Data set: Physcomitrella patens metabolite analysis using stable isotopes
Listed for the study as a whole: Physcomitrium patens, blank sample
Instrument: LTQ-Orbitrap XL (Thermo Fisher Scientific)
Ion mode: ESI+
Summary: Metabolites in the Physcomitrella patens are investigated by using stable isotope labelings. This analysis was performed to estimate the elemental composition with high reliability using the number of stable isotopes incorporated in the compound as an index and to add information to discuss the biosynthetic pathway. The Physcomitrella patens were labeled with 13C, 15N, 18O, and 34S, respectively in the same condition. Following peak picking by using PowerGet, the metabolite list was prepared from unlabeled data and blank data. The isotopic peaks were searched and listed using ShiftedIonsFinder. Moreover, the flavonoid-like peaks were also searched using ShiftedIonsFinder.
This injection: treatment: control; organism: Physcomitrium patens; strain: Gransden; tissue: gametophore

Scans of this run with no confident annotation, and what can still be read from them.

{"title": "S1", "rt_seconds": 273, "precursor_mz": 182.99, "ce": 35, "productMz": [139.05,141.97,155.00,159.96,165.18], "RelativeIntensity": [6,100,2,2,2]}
Likely inorganic or metal-containing ion.

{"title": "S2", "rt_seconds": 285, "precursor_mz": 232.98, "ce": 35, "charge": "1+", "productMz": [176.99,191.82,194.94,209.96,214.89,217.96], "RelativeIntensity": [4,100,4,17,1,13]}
Likely inorganic or metal-containing ion.

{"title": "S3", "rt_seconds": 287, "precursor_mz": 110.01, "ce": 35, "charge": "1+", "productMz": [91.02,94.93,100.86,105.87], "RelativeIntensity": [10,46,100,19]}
Likely inorganic or metal-containing ion.

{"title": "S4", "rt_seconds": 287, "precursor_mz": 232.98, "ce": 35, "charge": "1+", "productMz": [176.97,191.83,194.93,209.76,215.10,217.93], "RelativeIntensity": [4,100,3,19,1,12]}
Likely inorganic or metal-containing ion. A better scan would help confirm this.

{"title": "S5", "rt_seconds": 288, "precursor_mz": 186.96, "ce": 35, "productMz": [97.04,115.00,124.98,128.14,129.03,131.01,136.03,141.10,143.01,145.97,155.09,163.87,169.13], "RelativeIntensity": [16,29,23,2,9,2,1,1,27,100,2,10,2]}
Likely inorganic or metal-containing ion. A better scan would help confirm this.

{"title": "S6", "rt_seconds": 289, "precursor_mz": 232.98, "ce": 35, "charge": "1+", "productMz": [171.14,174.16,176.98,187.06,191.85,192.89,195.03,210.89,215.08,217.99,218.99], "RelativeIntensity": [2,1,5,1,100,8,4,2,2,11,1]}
Likely inorganic or metal-containing ion. A better scan would help confirm this.

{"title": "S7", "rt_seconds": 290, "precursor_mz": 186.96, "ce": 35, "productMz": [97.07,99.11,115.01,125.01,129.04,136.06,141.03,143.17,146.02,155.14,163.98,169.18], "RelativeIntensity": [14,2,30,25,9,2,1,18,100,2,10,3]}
Likely inorganic or metal-containing ion. A better scan would help confirm this.

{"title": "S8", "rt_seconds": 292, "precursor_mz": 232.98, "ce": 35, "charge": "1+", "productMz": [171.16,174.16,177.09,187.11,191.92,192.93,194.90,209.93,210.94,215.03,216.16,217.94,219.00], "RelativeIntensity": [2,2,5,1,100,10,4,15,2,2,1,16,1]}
Likely inorganic or metal-containing ion. A better scan would help confirm this.

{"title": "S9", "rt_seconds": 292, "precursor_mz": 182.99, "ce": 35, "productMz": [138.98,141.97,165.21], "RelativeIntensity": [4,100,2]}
Likely inorganic or metal-containing ion. A better scan would help confirm this.

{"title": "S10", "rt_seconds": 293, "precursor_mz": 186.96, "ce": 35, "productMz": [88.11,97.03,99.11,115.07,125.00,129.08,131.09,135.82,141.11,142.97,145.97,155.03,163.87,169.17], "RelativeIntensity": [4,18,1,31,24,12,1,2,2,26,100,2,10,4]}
Likely inorganic or metal-containing ion. A better scan would help confirm this.

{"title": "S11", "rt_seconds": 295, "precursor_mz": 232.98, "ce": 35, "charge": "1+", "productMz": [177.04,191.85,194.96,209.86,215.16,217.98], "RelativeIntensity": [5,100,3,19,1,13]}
Likely inorganic or metal-containing ion.

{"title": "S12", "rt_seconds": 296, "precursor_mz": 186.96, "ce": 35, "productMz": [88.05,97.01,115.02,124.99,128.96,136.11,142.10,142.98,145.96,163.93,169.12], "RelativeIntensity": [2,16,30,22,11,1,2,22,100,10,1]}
Likely inorganic or metal-containing ion. A better scan would help confirm this.

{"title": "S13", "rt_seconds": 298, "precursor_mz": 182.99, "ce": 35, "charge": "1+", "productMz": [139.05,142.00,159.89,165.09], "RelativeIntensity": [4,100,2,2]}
Likely inorganic or metal-containing ion. A better scan would help confirm this.

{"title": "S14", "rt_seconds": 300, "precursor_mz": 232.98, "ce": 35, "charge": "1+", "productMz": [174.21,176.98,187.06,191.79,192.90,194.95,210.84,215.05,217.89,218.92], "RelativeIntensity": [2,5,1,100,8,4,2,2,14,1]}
Likely inorganic or metal-containing ion.

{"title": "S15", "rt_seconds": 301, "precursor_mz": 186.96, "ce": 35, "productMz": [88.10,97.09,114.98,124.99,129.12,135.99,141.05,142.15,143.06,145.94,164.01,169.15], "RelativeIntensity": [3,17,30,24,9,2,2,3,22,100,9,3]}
Likely inorganic or metal-containing ion. A better scan would help confirm this.

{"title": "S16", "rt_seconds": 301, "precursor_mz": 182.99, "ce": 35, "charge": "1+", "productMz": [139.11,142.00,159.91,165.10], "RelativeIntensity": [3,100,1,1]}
Likely inorganic or metal-containing ion. A better scan would help confirm this.

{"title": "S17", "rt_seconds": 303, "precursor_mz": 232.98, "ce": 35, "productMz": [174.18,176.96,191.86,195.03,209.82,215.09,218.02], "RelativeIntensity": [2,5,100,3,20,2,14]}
Likely inorganic or metal-containing ion. A better scan would help confirm this.

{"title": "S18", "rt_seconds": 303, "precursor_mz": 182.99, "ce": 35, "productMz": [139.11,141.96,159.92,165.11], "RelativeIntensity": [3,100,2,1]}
Likely inorganic or metal-containing ion.

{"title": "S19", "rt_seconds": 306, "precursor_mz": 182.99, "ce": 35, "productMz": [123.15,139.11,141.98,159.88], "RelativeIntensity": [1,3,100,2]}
Likely inorganic or metal-containing ion.

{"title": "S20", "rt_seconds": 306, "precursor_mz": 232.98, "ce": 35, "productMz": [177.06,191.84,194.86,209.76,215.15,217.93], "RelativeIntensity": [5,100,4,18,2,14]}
Likely inorganic or metal-containing ion.

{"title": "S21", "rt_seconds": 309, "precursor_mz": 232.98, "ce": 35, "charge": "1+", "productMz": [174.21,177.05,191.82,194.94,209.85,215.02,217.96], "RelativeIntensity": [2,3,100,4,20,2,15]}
Likely inorganic or metal-containing ion.

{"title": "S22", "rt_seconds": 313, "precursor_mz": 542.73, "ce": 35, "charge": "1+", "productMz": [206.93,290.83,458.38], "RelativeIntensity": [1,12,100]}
Likely inorganic or metal-containing ion. A better scan would help confirm this.
